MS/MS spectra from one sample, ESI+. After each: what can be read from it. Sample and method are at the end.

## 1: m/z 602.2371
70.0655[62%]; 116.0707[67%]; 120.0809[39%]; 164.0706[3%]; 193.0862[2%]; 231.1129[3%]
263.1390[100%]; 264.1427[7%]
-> Tentative composition C29H36N3O11+. (p = 0.66). Eluted at 2.0 min.
Annotated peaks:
70.0655 = C4H8N+
116.0707 = C5H10NO2+
120.0809 = C8H10N+
263.1390 = C14H19N2O3+

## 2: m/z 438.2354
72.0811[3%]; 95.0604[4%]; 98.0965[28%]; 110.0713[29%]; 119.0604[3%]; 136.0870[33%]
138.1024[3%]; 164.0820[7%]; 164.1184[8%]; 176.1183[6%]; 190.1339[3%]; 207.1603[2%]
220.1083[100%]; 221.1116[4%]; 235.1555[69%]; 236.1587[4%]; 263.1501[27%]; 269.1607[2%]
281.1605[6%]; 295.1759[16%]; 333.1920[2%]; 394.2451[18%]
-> Neutral losses: CO2 to 394.2451, C8H13NO5 to 235.1555. By mass alone: 110.0713 C5H8N3+, 98.0965 C6H12N+. Ranked ion formulas (unconfirmed): C20H32N5O6+ 0.11. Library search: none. Eluted at 2.2 min.

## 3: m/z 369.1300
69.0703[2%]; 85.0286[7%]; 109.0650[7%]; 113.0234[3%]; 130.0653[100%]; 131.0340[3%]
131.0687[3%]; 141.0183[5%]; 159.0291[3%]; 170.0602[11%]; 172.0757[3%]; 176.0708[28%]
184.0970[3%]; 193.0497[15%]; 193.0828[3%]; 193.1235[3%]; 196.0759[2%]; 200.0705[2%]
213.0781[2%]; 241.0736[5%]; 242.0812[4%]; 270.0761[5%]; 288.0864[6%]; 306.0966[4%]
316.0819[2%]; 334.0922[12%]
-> Ion C16H21N2O8+, likely [M+NH4]+ of C16H17NO8; structure open. (p = 0.84). Eluted at 2.1 min.
Structure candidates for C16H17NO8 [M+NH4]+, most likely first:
O=C(O)Cc1cn(C2OC(C(=O)O)C(O)C(O)C2O)c2ccccc12 (in silico): 0.11
other: 0.89
Annotated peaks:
85.0286 = C4H5O2+
109.0650 = C7H9O+
130.0653 = C9H8N+
141.0183 = C6H5O4+
170.0602 = C11H8NO+
176.0708 = C10H10NO2+
193.0497 = C10H9O4+
270.0761 = C15H12NO4+ loss of CH9NO4
288.0864 = C15H14NO5+ loss of CH7NO3
306.0966 = C15H16NO6+ loss of CH5NO2
334.0922 = C16H16NO7+ loss of H2O + NH3

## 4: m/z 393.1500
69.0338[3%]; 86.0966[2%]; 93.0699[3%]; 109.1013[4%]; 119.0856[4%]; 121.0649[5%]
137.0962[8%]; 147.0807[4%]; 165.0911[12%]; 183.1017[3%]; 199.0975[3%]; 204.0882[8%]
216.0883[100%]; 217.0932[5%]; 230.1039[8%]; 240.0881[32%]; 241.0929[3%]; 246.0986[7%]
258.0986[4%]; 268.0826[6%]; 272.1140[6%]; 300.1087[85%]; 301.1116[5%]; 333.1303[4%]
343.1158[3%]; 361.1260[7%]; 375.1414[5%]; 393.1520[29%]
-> Tentatively COC(=O)NC(C(=O)OC)C(O)Cc1c(C)nc2n(C)c3nc[nH]c3c(=O)n12 (C16H20N6O6, [M+H]+). Class: Carboxylic acids and derivatives. (p = 0.65). Eluted at 2.0 min.
Structure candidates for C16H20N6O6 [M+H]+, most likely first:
COC(=O)NC(C(=O)OC)C(O)Cc1c(C)nc2n(C)c3nc[nH]c3c(=O)n12: 0.65
COC(=O)NC(CC(O)c1c(C)nc2n(C)c3nc[nH]c3c(=O)n12)C(=O)OC (in silico): 0.03
other: 0.32
Annotated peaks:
109.1013 = C8H13+
119.0856 = C9H11+
121.0649 = C8H9O+
137.0962 = C9H13O+
147.0807 = C10H11O+
165.0911 = C10H13O2+
204.0882 = C9H10N5O+
216.0883 = C10H10N5O+
230.1039 = C11H12N5O+
300.1087 = C14H14N5O3+ loss of C2H7NO3
333.1303 = C14H17N6O4+ loss of C2H4O2
361.1260 = C15H17N6O5+ loss of CH4O
375.1414 = C16H19N6O5+ loss of H2O
393.1520 = C16H21N6O6+ precursor

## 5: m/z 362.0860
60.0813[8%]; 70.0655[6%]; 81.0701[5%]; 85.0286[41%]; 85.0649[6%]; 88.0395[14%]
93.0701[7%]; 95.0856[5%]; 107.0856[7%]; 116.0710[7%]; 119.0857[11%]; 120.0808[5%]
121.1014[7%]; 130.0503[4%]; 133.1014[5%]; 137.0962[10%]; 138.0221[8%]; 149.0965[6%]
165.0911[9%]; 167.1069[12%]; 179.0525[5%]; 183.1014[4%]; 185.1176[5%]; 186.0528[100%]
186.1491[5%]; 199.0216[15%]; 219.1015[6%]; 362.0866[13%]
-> Ion C15H17NNaO8+, likely [M+Na]+ of C15H17NO8; structure open. (p = 0.78). Eluted at 2.1 min.
Annotated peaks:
60.0813 = C3H10N+
70.0655 = C4H8N+
81.0701 = C6H9+
85.0286 = C4H5O2+
85.0649 = C5H9O+
88.0395 = C3H6NO2+
93.0701 = C7H9+
95.0856 = C7H11+
107.0856 = C8H11+
116.0710 = C5H10NO2+
119.0857 = C9H11+
120.0808 = C8H10N+
121.1014 = C9H13+
130.0503 = C5H8NO3+
133.1014 = C10H13+
137.0962 = C9H13O+
149.0965 = C10H13O+
165.0911 = C10H13O2+
167.1069 = C10H15O2+
183.1014 = C10H15O3+
186.0528 = C9H9NNaO2+
199.0216 = C6H8NaO6+
219.1015 = C13H15O3+
362.0866 = C15H17NNaO8+ precursor

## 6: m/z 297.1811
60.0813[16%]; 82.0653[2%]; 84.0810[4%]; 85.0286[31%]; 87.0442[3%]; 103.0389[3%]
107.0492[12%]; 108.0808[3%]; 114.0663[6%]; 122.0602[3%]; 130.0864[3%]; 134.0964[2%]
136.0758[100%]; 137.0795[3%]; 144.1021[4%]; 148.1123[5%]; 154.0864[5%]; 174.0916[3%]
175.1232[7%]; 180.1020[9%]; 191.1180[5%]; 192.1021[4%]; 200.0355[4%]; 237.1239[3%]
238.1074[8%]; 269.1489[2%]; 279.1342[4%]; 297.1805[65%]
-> Tentative composition C15H25N2O4+. This ion alone may not settle the call. (p = 0.76). Eluted at 2.0 min.
Annotated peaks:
60.0813 = C3H10N+
85.0286 = C4H5O2+
107.0492 = C7H7O+
136.0758 = C8H10NO+
144.1021 = C7H14NO2+
148.1123 = C10H14N+
154.0864 = C8H12NO2+
175.1232 = C11H15N2+
180.1020 = C10H14NO2+
191.1180 = C11H15N2O+
238.1074 = C12H16NO4+ loss of C3H9N
297.1805 = C15H25N2O4+ precursor

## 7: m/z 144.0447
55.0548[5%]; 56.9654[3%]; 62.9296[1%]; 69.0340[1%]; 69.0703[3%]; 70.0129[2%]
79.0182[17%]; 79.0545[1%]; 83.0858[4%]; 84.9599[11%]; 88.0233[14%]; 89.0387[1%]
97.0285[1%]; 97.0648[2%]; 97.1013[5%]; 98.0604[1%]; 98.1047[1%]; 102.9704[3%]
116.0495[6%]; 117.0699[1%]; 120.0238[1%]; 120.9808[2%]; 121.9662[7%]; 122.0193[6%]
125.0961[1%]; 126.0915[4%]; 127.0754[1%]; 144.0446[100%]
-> Tentative composition C9H6NO+. Eluted at 2.2 min.

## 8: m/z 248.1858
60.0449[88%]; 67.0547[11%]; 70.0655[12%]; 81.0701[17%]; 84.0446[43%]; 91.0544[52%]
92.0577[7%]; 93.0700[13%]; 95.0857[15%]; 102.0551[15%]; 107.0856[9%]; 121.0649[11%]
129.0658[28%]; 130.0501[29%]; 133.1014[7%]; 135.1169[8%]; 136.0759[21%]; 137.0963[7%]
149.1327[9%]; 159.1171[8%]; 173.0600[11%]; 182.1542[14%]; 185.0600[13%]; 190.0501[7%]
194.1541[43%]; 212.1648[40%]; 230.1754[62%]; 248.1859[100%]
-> Tentatively the lipid SPB 12:1;O4 (C12H25NO4, [M+H]+). (p = 0.56). Eluted at 2.2 min.
Annotated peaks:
60.0449 = C2H6NO+
67.0547 = C5H7+
70.0655 = C4H8N+
81.0701 = C6H9+
84.0446 = C4H6NO+
91.0544 = C7H7+
93.0700 = C7H9+
95.0857 = C7H11+
102.0551 = C4H8NO2+
107.0856 = C8H11+
121.0649 = C8H9O+
130.0501 = C5H8NO3+
133.1014 = C10H13+
135.1169 = C10H15+
136.0759 = C8H10NO+
137.0963 = C9H13O+
149.1327 = C11H17+ loss of CH9NO4
159.1171 = C12H15+ loss of H11NO4
182.1542 = C11H20NO+ loss of CH6O3
194.1541 = C12H20NO+ loss of 3 H2O
212.1648 = C12H22NO2+ loss of 2 H2O
230.1754 = C12H24NO3+ loss of H2O
248.1859 = C12H26NO4+ precursor

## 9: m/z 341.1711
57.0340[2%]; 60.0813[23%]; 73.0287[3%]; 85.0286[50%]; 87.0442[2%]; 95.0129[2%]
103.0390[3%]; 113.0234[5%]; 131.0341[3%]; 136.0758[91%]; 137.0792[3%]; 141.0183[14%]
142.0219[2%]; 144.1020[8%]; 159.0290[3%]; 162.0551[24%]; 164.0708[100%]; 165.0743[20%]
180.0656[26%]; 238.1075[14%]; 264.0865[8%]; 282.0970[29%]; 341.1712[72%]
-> Tentative composition C16H25N2O6+. (p = 0.66). Eluted at 2.1 min.
Annotated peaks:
60.0813 = C3H10N+
85.0286 = C4H5O2+
113.0234 = C5H5O3+
136.0758 = C8H10NO+
141.0183 = C6H5O4+
144.1020 = C7H14NO2+
162.0551 = C9H8NO2+
164.0708 = C9H10NO2+
180.0656 = C9H10NO3+
238.1075 = C12H16NO4+
264.0865 = C13H14NO5+ loss of C3H11NO
282.0970 = C13H16NO6+ loss of C3H9N
341.1712 = C16H25N2O6+ precursor

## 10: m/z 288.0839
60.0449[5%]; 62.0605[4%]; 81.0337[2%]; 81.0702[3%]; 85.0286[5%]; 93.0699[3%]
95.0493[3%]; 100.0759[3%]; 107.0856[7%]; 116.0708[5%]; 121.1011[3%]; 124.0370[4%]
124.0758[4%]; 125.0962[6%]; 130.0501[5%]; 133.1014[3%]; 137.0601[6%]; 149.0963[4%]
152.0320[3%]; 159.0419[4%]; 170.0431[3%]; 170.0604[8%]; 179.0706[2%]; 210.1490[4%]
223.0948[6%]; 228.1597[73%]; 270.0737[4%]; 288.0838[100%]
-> By mass alone: 149.0963 C10H13O+, 130.0501 C5H8NO3+, 124.0758 C7H10NO+, 116.0708 C5H10NO2+, 107.0856 C8H11+, 85.0286 C4H5O2+, 62.0605 C2H8NO+, 60.0449 C2H6NO+. No confident formula. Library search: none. Eluted at 2.1 min.

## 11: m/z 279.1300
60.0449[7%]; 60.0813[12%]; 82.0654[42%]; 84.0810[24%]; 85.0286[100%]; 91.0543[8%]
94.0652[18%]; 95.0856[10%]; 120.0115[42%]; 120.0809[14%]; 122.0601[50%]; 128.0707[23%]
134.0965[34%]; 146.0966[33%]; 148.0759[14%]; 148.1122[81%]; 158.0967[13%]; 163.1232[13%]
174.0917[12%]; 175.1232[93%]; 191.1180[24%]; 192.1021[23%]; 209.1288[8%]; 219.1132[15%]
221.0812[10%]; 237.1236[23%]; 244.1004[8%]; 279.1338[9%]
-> By mass alone: 163.1232 C10H15N2+, 148.1122 C10H14N+, 134.0965 C9H12N+, 120.0809 C8H10N+, 95.0856 C7H11+, 94.0652 C6H8N+, 91.0543 C7H7+, 85.0286 C4H5O2+, 84.0810 C5H10N+, 82.0654 C5H8N+, 60.0813 C3H10N+, 60.0449 C2H6NO+. No confident formula. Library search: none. Eluted at 2.0 min.

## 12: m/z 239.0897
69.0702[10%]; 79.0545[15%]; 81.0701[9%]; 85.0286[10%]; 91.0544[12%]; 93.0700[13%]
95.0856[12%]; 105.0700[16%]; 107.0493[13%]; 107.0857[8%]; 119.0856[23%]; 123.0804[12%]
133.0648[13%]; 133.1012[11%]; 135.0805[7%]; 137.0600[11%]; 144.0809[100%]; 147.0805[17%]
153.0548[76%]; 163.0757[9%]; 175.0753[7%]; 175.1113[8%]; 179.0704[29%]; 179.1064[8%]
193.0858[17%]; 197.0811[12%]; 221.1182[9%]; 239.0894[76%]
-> Ion C10H16NaO5+, likely [M+Na]+ of C10H16O5; structure open. This ion alone may not settle the call. (p = 0.72). Eluted at 2.2 min.
Annotated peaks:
69.0702 = C5H9+
79.0545 = C6H7+
81.0701 = C6H9+
85.0286 = C4H5O2+
91.0544 = C7H7+
93.0700 = C7H9+
95.0856 = C7H11+
105.0700 = C8H9+
107.0493 = C7H7O+
107.0857 = C8H11+
119.0856 = C9H11+
123.0804 = C8H11O+
133.0648 = C9H9O+
135.0805 = C9H11O+
137.0600 = C8H9O2+
147.0805 = C10H11O+ loss of H5NaO4
153.0548 = C8H9O3+ loss of C2H7NaO2
163.0757 = C10H11O2+ loss of H5NaO3
179.0704 = C10H11O3+ loss of H5NaO2
197.0811 = C10H13O4+ loss of H3NaO
239.0894 = C10H16NaO5+ precursor

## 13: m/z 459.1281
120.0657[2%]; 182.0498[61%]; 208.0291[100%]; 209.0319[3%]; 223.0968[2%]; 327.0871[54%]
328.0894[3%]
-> [M+H]+ of C16H22N6O8S, probably CSc1nc(NC(=O)NC(C(=O)O)C(C)O)c2ncn(C3OC(CO)C(O)C3O)c2n1. (p = 0.74). Eluted at 2.0 min.
Structure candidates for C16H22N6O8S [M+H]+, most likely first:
CSc1nc(NC(=O)NC(C(=O)O)C(C)O)c2ncn(C3OC(CO)C(O)C3O)c2n1: 0.74
other: 0.26
Annotated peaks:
182.0498 = C6H8N5S+
208.0291 = C7H6N5OS+
327.0871 = C11H15N6O4S+

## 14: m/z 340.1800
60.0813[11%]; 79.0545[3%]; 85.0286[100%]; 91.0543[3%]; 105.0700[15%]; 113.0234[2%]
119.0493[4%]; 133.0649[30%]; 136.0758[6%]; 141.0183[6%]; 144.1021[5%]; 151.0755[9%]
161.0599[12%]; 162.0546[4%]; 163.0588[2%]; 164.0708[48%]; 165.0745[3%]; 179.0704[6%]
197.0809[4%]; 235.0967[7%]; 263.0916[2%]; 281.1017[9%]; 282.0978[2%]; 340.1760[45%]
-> By mass alone: 105.0700 C8H9+, 85.0286 C4H5O2+, 60.0813 C3H10N+. No confident formula. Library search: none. Eluted at 2.1 min.

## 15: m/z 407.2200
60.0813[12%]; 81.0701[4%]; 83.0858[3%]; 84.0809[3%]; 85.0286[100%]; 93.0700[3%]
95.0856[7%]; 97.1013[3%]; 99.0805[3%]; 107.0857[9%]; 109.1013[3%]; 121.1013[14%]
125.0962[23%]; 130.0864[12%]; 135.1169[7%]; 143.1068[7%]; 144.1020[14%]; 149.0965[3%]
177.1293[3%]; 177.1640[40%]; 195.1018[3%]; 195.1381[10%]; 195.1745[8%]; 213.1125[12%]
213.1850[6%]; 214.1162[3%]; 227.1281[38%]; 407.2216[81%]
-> Ion C18H35N2O6S+, likely [M+H]+ of C18H34N2O6S; structure open. This scan alone may not settle the call. (p = 0.79). Eluted at 2.1 min.
Structure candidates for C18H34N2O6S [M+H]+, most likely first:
CCCCCC(CC(=O)OC(CC(=O)[O-])C[N+](C)(C)C)SCC(N)C(=O)O (in silico): 0.13
other: 0.87
Annotated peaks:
60.0813 = C3H10N+
81.0701 = C6H9+
85.0286 = C4H5O2+
95.0856 = C7H11+
107.0857 = C8H11+
121.1013 = C9H13+
125.0962 = C8H13O+
130.0864 = C6H12NO2+
135.1169 = C10H15+
143.1068 = C8H15O2+
144.1020 = C7H14NO2+
177.1640 = C13H21+
195.1381 = C12H19O2+
195.1745 = C13H23O+
213.1125 = C11H17O4+
213.1850 = C13H25O2+
227.1281 = C12H19O4+
407.2216 = C18H35N2O6S+ precursor

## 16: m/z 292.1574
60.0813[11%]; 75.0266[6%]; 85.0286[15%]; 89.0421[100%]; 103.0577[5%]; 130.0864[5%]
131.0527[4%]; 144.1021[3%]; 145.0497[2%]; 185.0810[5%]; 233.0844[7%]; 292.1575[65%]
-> Tentative composition C13H26NO4S+. This scan alone may not settle the call. (p = 0.77). Eluted at 2.0 min.
Annotated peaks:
60.0813 = C3H10N+
75.0266 = C3H7S+
85.0286 = C4H5O2+
89.0421 = C4H9S+
103.0577 = C5H11S+
130.0864 = C6H12NO2+
131.0527 = C6H11OS+
185.0810 = C9H13O4+
233.0844 = C10H17O4S+ loss of C3H9N
292.1575 = C13H26NO4S+ precursor

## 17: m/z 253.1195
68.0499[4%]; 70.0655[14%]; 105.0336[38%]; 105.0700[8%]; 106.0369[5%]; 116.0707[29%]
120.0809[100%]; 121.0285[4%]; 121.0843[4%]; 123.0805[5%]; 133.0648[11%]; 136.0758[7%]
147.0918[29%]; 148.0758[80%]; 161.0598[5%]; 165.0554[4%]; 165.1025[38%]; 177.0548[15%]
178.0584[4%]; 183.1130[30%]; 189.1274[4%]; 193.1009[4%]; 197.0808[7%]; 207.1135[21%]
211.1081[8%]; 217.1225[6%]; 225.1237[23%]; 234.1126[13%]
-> Ion C12H17N2O4+, likely [M+H]+ of C12H16N2O4; structure open. (p = 0.71). Eluted at 2.2 min.
Structure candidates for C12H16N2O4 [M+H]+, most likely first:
CC(=O)NC(CCCn1cccc1C=O)C(=O)O (in silico): 0.17
other: 0.83
Annotated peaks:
68.0499 = C4H6N+
70.0655 = C4H8N+
105.0336 = C7H5O+
105.0700 = C8H9+
116.0707 = C5H10NO2+
120.0809 = C8H10N+
123.0805 = C8H11O+
133.0648 = C9H9O+
136.0758 = C8H10NO+
147.0918 = C9H11N2+
148.0758 = C9H10NO+
161.0598 = C10H9O2+ loss of C2H8N2O2
165.1025 = C9H13N2O+ loss of C3H4O3
177.0548 = C10H9O3+ loss of C2H8N2O
183.1130 = C9H15N2O2+ loss of C3H2O2
197.0808 = C10H13O4+ loss of C2H4N2
207.1135 = C11H15N2O2+ loss of CH2O2
211.1081 = C10H15N2O3+ loss of C2H2O
225.1237 = C11H17N2O3+ loss of CO

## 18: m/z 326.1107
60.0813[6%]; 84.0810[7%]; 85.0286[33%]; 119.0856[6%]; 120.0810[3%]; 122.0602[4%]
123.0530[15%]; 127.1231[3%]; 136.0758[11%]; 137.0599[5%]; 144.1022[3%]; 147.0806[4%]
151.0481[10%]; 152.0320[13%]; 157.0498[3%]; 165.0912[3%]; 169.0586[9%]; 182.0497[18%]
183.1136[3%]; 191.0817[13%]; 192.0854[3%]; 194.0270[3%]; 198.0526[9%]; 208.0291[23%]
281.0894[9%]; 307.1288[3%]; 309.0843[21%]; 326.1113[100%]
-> [M+Na]+ of C15H17N3O4; a weak lead is indol-3-ylacetylglutamine, NC(=O)CCC(NC(=O)Cc1c[nH]c2ccccc12)C(=O)O or something close to it. (p = 0.51). Eluted at 2.0 min.
Structure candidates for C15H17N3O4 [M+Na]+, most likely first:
indol-3-ylacetylglutamine, NC(=O)CCC(NC(=O)Cc1c[nH]c2ccccc12)C(=O)O: 0.41
other: 0.59
Annotated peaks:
60.0813 = C3H10N+
84.0810 = C5H10N+
85.0286 = C4H5O2+
119.0856 = C9H11+
120.0810 = C8H10N+
122.0602 = C7H8NO+
123.0530 = C4H8N2NaO+
136.0758 = C8H10NO+
137.0599 = C8H9O2+
144.1022 = C7H14NO2+
147.0806 = C10H11O+
151.0481 = C5H8N2NaO2+
152.0320 = C5H7NNaO3+
157.0498 = C7H9O4+
165.0912 = C10H13O2+
169.0586 = C5H10N2NaO3+
191.0817 = C10H11N2O2+
198.0526 = C10H9NNaO2+
281.0894 = C14H14N2NaO3+ loss of CH3NO
309.0843 = C15H14N2NaO4+ loss of NH3
326.1113 = C15H17N3NaO4+ precursor

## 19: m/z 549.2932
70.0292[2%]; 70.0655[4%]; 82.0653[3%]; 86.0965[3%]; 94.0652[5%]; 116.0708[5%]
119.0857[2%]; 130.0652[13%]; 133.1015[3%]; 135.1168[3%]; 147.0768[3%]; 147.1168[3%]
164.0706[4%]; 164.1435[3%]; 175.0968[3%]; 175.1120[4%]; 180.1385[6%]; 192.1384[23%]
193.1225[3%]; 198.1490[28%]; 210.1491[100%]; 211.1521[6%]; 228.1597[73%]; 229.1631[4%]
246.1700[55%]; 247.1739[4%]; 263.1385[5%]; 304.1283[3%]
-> By mass alone: 130.0652 C9H8N+, 116.0708 C5H10NO2+, 94.0652 C6H8N+. No confident formula. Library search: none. Eluted at 2.0 min.

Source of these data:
Sample origin: Homo sapiens
MS platform: Q Exactive
Extract: methanol
Material: urine
Clinical group: healthy
Method: C18 positive ESI, Q Exactive
Title: Amerindians UrbanizationGradient
Tags: feces, urine, skin, urban
